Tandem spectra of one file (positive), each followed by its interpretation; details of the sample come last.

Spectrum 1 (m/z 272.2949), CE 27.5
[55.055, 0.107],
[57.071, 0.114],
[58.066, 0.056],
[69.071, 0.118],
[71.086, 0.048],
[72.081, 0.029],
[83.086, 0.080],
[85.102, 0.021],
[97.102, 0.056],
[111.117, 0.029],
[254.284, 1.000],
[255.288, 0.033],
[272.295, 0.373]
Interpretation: Fragment formulas: 254.284 C17H36N+, 69.071 C5H9+, 57.071 C4H9+, 55.055 C4H7+. A weak lead: SPB 17:0;O, C17H37NO, [M+H]+.

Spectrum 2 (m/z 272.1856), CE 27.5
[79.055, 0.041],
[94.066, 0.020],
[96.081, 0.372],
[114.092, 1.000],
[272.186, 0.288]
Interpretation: C14H26NO4+; most likely C14H25NO4 as [M+H]+. No structure assigned.

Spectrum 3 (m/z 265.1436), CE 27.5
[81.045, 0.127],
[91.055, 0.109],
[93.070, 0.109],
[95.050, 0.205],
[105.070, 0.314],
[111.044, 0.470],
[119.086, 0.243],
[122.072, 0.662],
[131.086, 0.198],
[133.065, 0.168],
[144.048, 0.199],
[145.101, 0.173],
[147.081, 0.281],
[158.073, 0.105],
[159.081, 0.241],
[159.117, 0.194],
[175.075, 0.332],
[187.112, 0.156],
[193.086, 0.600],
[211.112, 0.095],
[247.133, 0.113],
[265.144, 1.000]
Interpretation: Composition C15H21O4+; not identified further.

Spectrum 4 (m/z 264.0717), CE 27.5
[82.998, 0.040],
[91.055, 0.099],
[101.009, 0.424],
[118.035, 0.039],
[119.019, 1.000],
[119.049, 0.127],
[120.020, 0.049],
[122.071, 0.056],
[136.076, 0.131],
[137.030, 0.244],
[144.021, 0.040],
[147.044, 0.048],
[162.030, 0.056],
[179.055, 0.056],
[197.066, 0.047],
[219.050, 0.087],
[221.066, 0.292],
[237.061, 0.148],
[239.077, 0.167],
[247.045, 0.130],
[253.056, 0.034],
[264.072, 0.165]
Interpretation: Mass differences fit NH3 to 247.045, HCN to 237.061, HNCO to 221.066. By mass alone: 122.071 C6H8N3+.

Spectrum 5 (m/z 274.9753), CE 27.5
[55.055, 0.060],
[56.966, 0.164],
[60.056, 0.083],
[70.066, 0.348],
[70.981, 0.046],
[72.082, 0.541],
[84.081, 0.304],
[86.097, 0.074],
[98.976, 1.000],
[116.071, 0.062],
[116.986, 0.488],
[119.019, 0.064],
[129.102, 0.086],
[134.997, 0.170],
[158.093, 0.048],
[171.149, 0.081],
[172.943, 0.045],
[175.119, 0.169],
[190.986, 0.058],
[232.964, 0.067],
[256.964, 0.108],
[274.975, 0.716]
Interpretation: Mass differences fit H2O to 256.964.

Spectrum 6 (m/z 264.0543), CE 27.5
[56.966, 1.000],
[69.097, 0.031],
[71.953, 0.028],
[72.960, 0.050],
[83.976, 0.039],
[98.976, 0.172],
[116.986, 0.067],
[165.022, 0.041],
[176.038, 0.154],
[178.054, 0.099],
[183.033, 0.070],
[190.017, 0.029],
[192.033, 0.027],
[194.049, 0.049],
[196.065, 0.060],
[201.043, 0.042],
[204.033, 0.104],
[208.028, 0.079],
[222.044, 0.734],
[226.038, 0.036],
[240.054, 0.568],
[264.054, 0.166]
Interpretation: Probably not a sample metabolite as such: calcium adduct ion, CaC11H14NO4+.

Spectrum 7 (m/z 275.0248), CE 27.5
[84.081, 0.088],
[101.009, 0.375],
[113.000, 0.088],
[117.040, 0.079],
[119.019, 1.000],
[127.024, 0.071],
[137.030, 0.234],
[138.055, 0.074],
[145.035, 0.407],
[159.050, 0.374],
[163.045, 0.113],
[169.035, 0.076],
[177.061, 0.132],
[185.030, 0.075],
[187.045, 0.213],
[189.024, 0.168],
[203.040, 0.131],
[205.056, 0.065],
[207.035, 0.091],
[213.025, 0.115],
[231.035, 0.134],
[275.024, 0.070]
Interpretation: Mass differences fit CO2 to 231.035, C3H2O3 to 189.024.

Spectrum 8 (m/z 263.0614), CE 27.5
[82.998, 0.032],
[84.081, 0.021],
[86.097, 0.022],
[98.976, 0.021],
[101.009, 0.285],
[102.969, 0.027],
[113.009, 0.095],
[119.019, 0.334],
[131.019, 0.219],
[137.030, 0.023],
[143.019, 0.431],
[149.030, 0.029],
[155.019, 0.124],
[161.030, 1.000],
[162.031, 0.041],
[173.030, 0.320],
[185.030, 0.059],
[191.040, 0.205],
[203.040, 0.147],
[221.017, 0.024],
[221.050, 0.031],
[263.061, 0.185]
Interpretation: Mass differences fit C2H4O2 to 203.040, C5H8O4 to 131.019, C6H10O5 to 101.009.

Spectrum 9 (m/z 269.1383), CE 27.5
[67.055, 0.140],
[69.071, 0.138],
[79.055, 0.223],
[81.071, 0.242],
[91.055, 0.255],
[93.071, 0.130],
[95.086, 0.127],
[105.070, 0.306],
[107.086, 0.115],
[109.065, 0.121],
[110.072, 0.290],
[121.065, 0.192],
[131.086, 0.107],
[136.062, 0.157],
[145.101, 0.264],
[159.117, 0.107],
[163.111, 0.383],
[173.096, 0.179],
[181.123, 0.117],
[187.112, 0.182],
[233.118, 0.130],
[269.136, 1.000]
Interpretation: Mass differences fit 2 H2O to 233.118, C6H10O5 to 107.086. By mass alone: 145.101 C11H13+, 121.065 C8H9O+, 110.072 C5H8N3+, 109.065 C7H9O+, 107.086 C8H11+, 105.070 C8H9+, 93.071 C7H9+, 91.055 C7H7+. Possible markers: 110.072 (histidine immonium), 91.055 (benzyl or tropylium).

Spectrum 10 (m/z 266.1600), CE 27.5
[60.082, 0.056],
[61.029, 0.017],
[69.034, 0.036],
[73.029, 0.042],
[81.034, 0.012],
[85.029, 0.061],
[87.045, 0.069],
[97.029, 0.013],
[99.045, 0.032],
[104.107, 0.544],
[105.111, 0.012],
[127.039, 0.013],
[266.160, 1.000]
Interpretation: Fragments: 104.107 C5H14NO+, 87.045 C4H7O2+. [M]+ of C11H24NO6; a weak lead is C[N+](C)(C)CCOC1OC(CO)C(O)C(O)C1O or something close to it. Class: Organooxygen compounds.
Possible structures for C11H24NO6 [M]+ (probability): 0.51 C[N+](C)(C)CCOC1OC(CO)C(O)C(O)C1O | 0.07 C[N+](C)(C)CCOCC1OC(O)C(O)C(O)C1O | 0.42 other

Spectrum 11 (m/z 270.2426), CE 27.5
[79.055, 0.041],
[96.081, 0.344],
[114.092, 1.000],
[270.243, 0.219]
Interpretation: Peaks explained: 114.092 C6H12NO+, 96.081 C6H10N+, 79.055 C6H7+. C16H32NO2+; most likely C16H31NO2 as [M+H]+. No structure assigned.

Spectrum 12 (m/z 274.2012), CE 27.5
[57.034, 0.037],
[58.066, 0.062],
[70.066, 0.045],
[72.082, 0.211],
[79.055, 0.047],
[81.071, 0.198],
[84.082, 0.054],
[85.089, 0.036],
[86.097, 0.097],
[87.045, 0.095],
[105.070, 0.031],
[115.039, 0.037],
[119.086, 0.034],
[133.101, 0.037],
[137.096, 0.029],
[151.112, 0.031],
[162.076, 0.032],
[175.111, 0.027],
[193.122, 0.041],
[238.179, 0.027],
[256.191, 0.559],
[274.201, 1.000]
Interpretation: Fragment formulas: 256.191 C14H26NO3+, 72.082 C4H10N+. C14H28NO4+; most likely C14H27NO4 as [M+H]+. No structure assigned.

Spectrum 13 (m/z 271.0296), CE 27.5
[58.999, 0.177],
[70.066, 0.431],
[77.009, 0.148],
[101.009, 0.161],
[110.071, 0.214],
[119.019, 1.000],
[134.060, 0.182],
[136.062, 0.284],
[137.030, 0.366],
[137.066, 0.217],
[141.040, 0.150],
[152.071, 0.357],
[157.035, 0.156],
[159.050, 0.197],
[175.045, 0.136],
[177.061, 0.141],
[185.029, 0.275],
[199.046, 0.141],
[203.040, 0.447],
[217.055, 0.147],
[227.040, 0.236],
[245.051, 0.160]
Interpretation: Mass differences fit CO2 to 227.040, C3H2O3 to 185.029.

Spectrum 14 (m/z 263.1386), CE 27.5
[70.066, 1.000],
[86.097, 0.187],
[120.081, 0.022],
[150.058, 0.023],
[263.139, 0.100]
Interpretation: Tentative composition C14H19N2O3+.

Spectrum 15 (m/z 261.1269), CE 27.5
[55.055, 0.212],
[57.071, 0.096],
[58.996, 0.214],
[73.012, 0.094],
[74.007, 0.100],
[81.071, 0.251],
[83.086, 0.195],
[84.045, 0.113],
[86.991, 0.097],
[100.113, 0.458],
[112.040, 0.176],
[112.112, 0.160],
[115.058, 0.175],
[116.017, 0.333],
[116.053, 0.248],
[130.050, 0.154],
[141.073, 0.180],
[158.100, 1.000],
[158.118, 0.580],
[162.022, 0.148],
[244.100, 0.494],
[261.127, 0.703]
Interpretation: Fragments: 158.118 C8H16NO2+, 158.100 C8H16NS+. [M+H]+ of C11H20N2O3S; a weak lead is 2-[(2-pentyl-1,3-thiazolidine-4-carbonyl)amino]acetic acid, CCCCCC1NC(C(=O)NCC(=O)O)CS1 or something close to it. Class: Carboxylic acids and derivatives.
Possible structures for C11H20N2O3S [M+H]+ (probability): 0.65 2-[(2-pentyl-1,3-thiazolidine-4-carbonyl)amino]acetic acid, CCCCCC1NC(C(=O)NCC(=O)O)CS1 | 0.35 other

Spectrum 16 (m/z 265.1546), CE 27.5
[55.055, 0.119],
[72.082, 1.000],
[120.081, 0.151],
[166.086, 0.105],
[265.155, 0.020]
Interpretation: Likely Valylphenylalanine, CC(C)C(N)C(=O)NC(Cc1ccccc1)C(=O)O or a close isomer (C14H20N2O3, [M+H]+). Class: Carboxylic acids and derivatives.
Possible structures for C14H20N2O3 [M+H]+ (probability): 0.77 Valylphenylalanine, CC(C)C(N)C(=O)NC(Cc1ccccc1)C(=O)O | 0.23 other

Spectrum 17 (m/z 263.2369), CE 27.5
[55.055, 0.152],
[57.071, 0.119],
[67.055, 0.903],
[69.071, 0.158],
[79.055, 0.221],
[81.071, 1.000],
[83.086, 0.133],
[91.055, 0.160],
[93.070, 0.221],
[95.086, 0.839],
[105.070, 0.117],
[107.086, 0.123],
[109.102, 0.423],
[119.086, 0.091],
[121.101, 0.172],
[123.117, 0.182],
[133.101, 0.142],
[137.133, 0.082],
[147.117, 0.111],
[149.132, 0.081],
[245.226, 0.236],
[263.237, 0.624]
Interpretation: Composition C18H31O+; not identified further. Class: Fatty Acyls.

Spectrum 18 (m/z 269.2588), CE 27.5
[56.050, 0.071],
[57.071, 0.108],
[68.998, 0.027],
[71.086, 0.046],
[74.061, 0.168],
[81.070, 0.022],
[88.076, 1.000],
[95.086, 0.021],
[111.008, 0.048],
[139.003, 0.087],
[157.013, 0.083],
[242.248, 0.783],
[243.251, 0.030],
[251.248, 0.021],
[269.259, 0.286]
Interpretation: Tentative composition C16H33N2O+. This spectrum alone may not be enough to confirm it.

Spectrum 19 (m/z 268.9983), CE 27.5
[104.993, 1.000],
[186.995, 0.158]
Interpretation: Probably not a sample metabolite as such: salt cluster ion, C6H9O6Na4+.

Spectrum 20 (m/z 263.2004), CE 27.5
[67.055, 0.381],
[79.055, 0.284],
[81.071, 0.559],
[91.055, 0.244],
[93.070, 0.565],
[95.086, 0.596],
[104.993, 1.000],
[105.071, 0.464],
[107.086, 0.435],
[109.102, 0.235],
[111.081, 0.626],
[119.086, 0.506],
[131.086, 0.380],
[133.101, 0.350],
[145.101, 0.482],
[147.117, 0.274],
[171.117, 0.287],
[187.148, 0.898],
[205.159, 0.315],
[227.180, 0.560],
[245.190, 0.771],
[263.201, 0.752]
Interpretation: Composition C17H27O2+; not identified further.

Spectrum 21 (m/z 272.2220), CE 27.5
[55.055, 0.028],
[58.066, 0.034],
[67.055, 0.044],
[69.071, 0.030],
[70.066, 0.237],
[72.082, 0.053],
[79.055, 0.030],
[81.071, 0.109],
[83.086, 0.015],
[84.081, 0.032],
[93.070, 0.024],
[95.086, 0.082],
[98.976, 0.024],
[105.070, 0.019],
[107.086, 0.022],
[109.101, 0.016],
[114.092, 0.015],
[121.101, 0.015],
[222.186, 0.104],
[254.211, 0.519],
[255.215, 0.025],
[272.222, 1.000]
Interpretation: Main product ions: 254.211 C15H28NO2+, 70.066 C4H8N+. [M+H]+ of C15H29NO3; best candidate, uncertain: COC(=O)CCCCCCCC1CCC(O)C(C)N1.
Possible structures for C15H29NO3 [M+H]+ (probability): 0.66 COC(=O)CCCCCCCC1CCC(O)C(C)N1 | 0.34 other

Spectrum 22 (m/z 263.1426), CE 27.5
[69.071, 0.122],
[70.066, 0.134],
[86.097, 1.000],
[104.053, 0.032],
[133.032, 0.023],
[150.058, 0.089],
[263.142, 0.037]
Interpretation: Fragments: 86.097 C5H12N+, 70.066 C4H8N+. C11H23N2O3S+; most likely C11H22N2O3S as [M+H]+. No structure assigned. Class: Carboxylic acids and derivatives.
Possible structures for C11H22N2O3S [M+H]+ (probability): 0.17 Leu-met, CSCCC(NC(=O)C(N)CC(C)C)C(=O)O | 0.07 H-Ile-Met-OH, CCC(C)C(N)C(=O)NC(CCSC)C(=O)O | 0.76 other
